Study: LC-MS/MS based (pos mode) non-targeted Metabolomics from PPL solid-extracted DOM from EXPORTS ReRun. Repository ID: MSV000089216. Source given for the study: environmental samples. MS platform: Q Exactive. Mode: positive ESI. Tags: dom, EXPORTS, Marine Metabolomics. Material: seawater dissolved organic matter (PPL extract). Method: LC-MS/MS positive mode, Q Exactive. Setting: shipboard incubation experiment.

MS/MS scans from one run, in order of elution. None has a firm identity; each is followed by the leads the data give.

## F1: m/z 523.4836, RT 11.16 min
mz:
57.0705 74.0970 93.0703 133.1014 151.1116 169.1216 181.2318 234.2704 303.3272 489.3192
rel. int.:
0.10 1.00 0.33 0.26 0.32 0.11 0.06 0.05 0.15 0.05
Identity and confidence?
Fragments with one fitting formula: 133.1014 C10H13+, 93.0703 C7H9+, 74.0970 C4H12N+, 57.0705 C4H9+. No confident formula. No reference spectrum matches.

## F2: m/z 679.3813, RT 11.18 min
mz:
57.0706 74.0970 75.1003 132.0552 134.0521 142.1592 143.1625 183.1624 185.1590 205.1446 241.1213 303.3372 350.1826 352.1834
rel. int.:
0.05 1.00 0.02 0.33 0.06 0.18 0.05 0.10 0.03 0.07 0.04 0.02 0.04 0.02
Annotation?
Fragments with one fitting formula: 142.1592 C9H20N+, 74.0970 C4H12N+. No confident formula. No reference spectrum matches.

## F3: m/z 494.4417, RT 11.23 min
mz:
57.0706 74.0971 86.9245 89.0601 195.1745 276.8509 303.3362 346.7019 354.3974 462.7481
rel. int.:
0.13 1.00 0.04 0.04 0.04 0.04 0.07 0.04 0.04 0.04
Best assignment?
Ion formula probably C27H60NO6+. The call may need more than this one scan.

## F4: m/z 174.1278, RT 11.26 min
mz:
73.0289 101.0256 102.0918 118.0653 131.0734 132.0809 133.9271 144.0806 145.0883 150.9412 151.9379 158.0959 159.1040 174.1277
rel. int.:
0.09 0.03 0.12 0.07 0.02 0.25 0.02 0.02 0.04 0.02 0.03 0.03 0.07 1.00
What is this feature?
Mass differences fit C3H6 to 132.0809, C4H8 to 118.0653. Likely 2,2,4-Trimethyl-1,2-dihydroquinoline, CC1=CC(C)(C)Nc2ccccc21 (C12H15N, [M+H]+).
Possible structures for C12H15N [M+H]+ (probability): 0.75 2,2,4-Trimethyl-1,2-dihydroquinoline, CC1=CC(C)(C)Nc2ccccc21 | 0.25 something else

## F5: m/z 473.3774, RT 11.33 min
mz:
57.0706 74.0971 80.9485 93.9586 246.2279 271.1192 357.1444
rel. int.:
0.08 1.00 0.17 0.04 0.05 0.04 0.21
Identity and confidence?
Fragments with one fitting formula: 74.0971 C4H12N+. Formula candidates: C26H53N2O3S+ 0.10. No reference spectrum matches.

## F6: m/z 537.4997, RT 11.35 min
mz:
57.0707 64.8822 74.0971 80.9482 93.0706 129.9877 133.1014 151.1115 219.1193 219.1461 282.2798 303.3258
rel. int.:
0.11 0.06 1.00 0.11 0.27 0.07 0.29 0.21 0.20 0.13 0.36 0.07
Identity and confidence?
Fragments with one fitting formula: 133.1014 C10H13+, 93.0706 C7H9+, 74.0971 C4H12N+. Formula candidates: C33H65N2O3+ 0.57. If right, neutral C33H64N2O3, [M+H]+. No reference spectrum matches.

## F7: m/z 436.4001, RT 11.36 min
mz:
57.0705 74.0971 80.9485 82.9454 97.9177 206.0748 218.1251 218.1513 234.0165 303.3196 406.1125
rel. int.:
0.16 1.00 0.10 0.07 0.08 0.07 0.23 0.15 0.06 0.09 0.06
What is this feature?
The ion is C24H54NO5+. Likely class: Organooxygen compounds. This scan alone may not settle the call.

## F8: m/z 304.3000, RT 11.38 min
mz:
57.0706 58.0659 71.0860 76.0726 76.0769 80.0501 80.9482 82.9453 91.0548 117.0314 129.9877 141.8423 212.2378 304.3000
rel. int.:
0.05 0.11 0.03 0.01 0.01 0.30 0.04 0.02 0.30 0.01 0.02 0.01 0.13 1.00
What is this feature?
[M]+ of C21H38N; probably Benzododecinium, CCCCCCCCCCCC[N+](C)(C)Cc1ccccc1 or a near isomer.
Possible structures for C21H38N [M]+ (probability): 0.71 Benzododecinium, CCCCCCCCCCCC[N+](C)(C)Cc1ccccc1 | 0.06 Cetylpyridinium, CCCCCCCCCCCCCCCC[n+]1ccccc1 | 0.23 something else

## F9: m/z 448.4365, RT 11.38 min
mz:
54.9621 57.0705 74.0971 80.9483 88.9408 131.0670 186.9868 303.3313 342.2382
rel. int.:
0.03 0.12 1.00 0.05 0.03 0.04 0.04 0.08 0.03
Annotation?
Fragments with one fitting formula: 74.0971 C4H12N+, 57.0705 C4H9+. No confident formula. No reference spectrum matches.

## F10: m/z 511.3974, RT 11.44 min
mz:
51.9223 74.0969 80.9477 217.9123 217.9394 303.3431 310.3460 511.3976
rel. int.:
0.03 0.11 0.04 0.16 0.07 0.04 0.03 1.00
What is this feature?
The ion is C28H56NaO6+. Another ion of the same compound would help confirm this.

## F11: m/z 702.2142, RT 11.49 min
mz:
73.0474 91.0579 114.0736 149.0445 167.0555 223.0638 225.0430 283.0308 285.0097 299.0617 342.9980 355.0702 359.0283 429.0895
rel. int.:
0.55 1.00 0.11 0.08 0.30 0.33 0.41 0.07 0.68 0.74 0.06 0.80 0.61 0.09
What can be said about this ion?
Reads as siloxane background ion.

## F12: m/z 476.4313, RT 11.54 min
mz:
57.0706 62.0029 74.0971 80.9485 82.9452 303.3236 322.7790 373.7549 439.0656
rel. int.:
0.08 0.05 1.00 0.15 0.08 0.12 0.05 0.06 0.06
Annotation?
Ion formula probably C27H58NO5+. This scan alone may not settle the call.

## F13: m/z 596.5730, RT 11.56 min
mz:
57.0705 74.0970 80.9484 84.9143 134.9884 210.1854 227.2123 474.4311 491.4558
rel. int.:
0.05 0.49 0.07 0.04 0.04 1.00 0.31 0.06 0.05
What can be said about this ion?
Fragments with one fitting formula: 74.0970 C4H12N+. Formula candidates: C36H74N3O3+ 0.19. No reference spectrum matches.

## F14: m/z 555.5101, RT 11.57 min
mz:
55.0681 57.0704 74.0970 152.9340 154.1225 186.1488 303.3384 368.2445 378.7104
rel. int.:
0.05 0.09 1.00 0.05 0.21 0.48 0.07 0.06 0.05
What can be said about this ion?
Fragments with one fitting formula: 74.0970 C4H12N+, 57.0704 C4H9+. No confident formula. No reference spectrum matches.

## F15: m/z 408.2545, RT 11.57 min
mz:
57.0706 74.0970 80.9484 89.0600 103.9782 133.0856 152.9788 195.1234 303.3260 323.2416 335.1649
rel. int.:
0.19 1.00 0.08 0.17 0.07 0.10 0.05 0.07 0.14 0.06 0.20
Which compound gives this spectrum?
Fragments with one fitting formula: 89.0600 C4H9O2+, 74.0970 C4H12N+. Formula candidates: C26H34NO3+ 0.18. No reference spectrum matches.

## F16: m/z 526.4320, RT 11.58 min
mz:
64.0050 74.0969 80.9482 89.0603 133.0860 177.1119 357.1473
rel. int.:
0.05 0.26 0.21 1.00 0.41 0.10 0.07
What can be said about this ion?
Ion formula probably C27H60NO8+.

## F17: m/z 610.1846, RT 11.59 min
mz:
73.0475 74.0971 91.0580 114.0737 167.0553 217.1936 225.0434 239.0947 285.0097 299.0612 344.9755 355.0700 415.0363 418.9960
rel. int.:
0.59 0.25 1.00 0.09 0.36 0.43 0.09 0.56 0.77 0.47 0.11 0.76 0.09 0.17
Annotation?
Reads as siloxane background ion.

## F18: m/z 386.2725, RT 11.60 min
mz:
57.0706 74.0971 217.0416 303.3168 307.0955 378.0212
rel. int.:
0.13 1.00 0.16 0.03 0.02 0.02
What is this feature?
Fragments with one fitting formula: 74.0971 C4H12N+. Formula candidates: C21H40NO3S+ 0.55. If right, neutral C21H39NO3S, [M+H]+. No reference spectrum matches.

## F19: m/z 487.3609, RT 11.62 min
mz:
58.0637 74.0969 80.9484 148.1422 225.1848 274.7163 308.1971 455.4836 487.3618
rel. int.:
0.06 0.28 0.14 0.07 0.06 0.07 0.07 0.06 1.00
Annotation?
The ion is C25H52NaO7+. Another ion of the same compound would help confirm this.

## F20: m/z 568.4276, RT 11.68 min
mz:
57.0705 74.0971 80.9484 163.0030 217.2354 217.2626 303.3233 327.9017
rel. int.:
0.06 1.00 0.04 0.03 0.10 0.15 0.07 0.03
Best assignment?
Fragments with one fitting formula: 74.0971 C4H12N+, 57.0705 C4H9+. No confident formula. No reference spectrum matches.

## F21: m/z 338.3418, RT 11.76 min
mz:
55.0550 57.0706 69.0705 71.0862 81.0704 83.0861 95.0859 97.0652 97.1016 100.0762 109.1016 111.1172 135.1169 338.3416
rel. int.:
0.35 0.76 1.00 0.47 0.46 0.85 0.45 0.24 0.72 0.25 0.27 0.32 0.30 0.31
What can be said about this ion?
C22H44NO+; most likely C22H43NO as [M+H]+. No structure assigned.

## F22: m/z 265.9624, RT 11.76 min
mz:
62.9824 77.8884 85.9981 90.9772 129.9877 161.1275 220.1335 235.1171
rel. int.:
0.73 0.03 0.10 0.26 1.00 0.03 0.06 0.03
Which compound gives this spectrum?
Reads as inorganic or metal-containing ion.

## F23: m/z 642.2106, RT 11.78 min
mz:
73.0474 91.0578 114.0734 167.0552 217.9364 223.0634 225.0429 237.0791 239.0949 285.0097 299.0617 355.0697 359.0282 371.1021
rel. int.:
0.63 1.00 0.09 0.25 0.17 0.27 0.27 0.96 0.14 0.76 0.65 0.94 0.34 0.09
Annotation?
Reads as siloxane background ion.

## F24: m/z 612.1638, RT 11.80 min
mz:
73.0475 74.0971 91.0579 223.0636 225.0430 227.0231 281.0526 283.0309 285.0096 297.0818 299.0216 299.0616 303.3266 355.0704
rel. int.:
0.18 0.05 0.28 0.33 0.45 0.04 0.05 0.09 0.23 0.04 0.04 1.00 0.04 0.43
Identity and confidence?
Reads as siloxane background ion.

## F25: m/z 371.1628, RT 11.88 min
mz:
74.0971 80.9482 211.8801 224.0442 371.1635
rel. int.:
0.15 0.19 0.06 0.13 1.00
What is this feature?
Reads as siloxane background ion. This scan alone may not settle the call.

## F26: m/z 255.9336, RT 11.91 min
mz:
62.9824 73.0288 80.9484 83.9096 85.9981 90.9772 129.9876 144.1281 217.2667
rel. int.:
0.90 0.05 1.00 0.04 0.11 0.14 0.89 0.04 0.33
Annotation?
Reads as inorganic or metal-containing ion.

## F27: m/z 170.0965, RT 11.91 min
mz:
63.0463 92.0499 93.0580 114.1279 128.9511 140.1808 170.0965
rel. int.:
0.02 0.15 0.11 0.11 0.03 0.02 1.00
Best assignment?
Mass differences fit C6H6 to 92.0499. The ion is C12H12N+. This scan alone may not settle the call.

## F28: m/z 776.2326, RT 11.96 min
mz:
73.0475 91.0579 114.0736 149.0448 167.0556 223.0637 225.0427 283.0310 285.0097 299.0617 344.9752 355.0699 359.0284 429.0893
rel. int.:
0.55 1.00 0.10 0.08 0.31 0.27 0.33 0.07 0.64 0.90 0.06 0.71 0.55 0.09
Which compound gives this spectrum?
Reads as siloxane background ion.

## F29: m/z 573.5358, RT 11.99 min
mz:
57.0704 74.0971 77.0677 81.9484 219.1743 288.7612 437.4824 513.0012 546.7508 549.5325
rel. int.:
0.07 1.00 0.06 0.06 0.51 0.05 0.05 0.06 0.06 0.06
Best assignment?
Fragments with one fitting formula: 74.0971 C4H12N+, 57.0704 C4H9+. No confident formula. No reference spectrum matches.
